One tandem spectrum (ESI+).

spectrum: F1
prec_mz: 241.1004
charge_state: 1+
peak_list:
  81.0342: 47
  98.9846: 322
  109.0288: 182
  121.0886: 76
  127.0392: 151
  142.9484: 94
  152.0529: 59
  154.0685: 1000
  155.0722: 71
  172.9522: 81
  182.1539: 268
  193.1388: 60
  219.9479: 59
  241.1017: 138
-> Small ions: 109.0288 C6H5O2+. No formula scored well. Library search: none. It comes off at 65 s.

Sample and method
Organism or sample type: Homo sapiens
MS platform: Q Exactive
Study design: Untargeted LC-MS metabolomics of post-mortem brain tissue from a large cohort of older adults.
Material: brain tissue
Dataset: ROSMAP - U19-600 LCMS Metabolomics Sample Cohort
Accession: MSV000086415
